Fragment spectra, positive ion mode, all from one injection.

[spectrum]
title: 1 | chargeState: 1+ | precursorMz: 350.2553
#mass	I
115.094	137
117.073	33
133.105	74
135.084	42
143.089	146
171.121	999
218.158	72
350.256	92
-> Tentative formulas, best first: C18H40NOS2+ (score 0.13, explains 82%). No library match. RT = 7.8 min

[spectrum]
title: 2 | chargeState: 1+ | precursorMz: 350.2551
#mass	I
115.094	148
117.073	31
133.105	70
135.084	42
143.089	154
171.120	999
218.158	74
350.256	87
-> Tentative formulas, best first: C18H40NOS2+ (score 0.10, explains 82%). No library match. RT = 8.6 min

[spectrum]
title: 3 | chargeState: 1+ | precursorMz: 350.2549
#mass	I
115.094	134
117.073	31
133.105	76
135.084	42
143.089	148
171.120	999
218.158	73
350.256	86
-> Tentative formulas, best first: C18H40NOS2+ (score 0.14, explains 82%). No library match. RT = 8.4 min

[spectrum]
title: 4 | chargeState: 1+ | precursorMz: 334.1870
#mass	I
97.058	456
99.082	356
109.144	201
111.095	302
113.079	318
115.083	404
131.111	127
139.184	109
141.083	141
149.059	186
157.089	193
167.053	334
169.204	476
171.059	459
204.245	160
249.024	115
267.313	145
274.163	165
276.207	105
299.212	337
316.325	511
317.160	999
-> Neutral losses: NH3 to 317.160. No confident formula. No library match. RT = 8.1 min

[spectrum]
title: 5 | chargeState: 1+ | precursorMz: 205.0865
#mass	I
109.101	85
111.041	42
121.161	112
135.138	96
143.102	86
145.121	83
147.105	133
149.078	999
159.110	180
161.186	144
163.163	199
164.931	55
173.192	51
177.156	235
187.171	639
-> Tentative composition C12H13O3+. A better scan would help confirm this. Some main peaks are unassigned, so the spectrum may be mixed. RT = 7.8 min

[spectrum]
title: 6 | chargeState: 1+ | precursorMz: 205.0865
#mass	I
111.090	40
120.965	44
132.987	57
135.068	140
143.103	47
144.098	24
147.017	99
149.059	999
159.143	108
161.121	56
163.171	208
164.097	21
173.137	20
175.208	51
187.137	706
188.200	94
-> Tentative composition C12H13O3+. A better scan would help confirm this. RT = 8.5 min

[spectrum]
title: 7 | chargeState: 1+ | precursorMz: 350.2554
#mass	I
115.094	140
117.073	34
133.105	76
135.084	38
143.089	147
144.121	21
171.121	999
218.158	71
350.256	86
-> Tentative formulas, best first: C18H40NOS2+ (score 0.13, explains 82%). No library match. RT = 8.2 min

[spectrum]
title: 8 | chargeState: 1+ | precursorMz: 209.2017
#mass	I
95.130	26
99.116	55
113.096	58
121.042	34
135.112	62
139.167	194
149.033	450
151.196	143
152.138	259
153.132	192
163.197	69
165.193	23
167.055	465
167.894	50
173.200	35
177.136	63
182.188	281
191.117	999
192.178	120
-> Fragments with one fitting formula: 99.116 C7H15+. No confident formula. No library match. RT = 8.7 min

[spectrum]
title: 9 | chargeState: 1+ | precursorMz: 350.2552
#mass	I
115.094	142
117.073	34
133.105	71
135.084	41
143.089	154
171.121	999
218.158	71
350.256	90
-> Tentative formulas, best first: C18H40NOS2+ (score 0.13, explains 82%). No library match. RT = 8.0 min

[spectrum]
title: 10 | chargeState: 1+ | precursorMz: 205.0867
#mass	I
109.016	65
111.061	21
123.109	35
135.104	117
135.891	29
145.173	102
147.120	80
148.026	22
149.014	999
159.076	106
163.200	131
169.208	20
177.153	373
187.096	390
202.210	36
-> Tentative composition C12H13O3+. A better scan would help confirm this. Some main peaks are unassigned, so the spectrum may be mixed. RT = 8.1 min

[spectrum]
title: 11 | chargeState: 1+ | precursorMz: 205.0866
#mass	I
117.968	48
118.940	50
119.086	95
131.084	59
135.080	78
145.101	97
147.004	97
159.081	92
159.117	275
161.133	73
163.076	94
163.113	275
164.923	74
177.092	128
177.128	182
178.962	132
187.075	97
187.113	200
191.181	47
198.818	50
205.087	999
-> Tentative composition C12H13O3+. A better scan would help confirm this. RT = 7.9 min

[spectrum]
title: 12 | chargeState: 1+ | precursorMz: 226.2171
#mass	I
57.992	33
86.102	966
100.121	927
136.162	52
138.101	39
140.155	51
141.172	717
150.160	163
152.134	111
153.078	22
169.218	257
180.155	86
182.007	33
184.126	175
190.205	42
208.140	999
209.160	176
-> Tentative composition C14H28NO+. A better scan would help confirm this. RT = 7.8 min

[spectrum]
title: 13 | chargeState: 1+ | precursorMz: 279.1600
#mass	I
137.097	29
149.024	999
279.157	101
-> Tentatively Dibutyl phthalate, CCCCOC(=O)c1ccccc1C(=O)OCCCC or a related isomer (C16H22O4, [M+H]+). Likely class: Benzene and substituted derivatives. Confidence 0.51. RT = 7.8 min.
Peak formulas, by exact mass: 279.157 precursor; 149.024 C8H5O3+
Ranked candidates for C16H22O4 [M+H]+: Dibutyl phthalate, CCCCOC(=O)c1ccccc1C(=O)OCCCC: 0.51; Diisobutyl phthalate, CC(C)COC(=O)c1ccccc1C(=O)OCC(C)C: 0.07; MEHP, CCCCC(CC)COC(=O)c1ccccc1C(=O)O: 0.05; not listed: 0.37

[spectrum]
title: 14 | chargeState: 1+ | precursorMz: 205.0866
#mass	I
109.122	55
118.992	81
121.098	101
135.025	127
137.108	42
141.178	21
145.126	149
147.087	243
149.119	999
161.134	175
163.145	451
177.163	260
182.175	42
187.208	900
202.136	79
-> Tentative composition C12H13O3+. A better scan would help confirm this. Some main peaks are unassigned, so the spectrum may be mixed. RT = 7.9 min

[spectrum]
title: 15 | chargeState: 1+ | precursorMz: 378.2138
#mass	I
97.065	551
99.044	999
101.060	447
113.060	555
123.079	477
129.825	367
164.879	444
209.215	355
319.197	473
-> Tentative composition C17H32NO8+. This spectrum alone may not be enough to confirm it. Confidence 0.58. RT = 8.0 min.
Peak formulas, by exact mass: 123.079 C8H11O+; 113.060 C6H9O2+; 101.060 C5H9O2+; 99.044 C5H7O2+; 97.065 C6H9O+

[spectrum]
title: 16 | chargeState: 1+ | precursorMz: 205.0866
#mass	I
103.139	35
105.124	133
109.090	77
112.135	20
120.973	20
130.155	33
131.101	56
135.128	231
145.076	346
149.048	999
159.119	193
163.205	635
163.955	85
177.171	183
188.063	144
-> Tentative composition C12H13O3+. A better scan would help confirm this. Some main peaks are unassigned, so the spectrum may be mixed. RT = 8.3 min

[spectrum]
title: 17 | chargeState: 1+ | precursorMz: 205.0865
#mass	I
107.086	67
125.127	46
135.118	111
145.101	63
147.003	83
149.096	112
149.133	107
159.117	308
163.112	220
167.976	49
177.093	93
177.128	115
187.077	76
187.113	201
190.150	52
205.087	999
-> Tentative composition C12H13O3+. A better scan would help confirm this. RT = 7.7 min

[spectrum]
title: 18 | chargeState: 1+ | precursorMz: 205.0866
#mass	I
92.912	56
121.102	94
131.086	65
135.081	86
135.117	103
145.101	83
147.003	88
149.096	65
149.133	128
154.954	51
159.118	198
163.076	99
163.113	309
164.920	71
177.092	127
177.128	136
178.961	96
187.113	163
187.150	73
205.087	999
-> Tentative composition C12H13O3+. A better scan would help confirm this. RT = 8.3 min

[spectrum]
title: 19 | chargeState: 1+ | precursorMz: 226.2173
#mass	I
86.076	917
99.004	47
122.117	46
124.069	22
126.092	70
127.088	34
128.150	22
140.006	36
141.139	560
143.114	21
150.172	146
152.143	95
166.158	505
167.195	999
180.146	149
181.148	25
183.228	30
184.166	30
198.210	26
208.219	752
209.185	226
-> Fragments with one fitting formula: 152.143 C10H18N+. No confident formula. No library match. RT = 8.4 min

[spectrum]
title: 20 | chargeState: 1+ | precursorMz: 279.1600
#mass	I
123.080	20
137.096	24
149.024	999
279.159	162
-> C16H23O4+; most likely C16H22O4 as [M+H]+. No structure assigned. Likely class: Benzene and substituted derivatives. Confidence 0.90. RT = 8.0 min.
Peak formulas, by exact mass: 279.159 precursor; 149.024 C8H5O3+
Ranked candidates for C16H22O4 [M+H]+: Dibutyl phthalate, CCCCOC(=O)c1ccccc1C(=O)OCCCC: 0.26; Octyl hydrogen phthalate, CCCCCCCCOC(=O)c1ccccc1C(=O)O: 0.06; Diisobutyl phthalate, CC(C)COC(=O)c1ccccc1C(=O)OCC(C)C: 0.05; not listed: 0.63

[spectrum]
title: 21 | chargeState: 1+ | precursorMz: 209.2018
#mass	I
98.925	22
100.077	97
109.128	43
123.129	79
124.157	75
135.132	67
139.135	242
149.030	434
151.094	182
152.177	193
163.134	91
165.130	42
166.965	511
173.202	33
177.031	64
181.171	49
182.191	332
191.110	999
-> Neutral losses: HCN to 182.191. No confident formula. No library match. RT = 8.1 min

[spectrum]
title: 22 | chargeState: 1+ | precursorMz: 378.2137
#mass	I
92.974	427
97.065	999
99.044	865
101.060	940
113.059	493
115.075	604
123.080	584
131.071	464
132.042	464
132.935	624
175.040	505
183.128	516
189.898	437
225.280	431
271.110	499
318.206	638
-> Tentative composition C17H32NO8+. This spectrum alone may not be enough to confirm it. Confidence 0.50. RT = 8.5 min.
Peak formulas, by exact mass: 175.040 C10H7O3+; 131.071 C6H11O3+; 123.080 C8H11O+; 115.075 C6H11O2+; 113.059 C6H9O2+; 101.060 C5H9O2+; 99.044 C5H7O2+; 97.065 C6H9O+

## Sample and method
Instrument: LTQ Velos ETD
Method: LC-MS/MS lipidomics, positive mode
Run type: blank
Project: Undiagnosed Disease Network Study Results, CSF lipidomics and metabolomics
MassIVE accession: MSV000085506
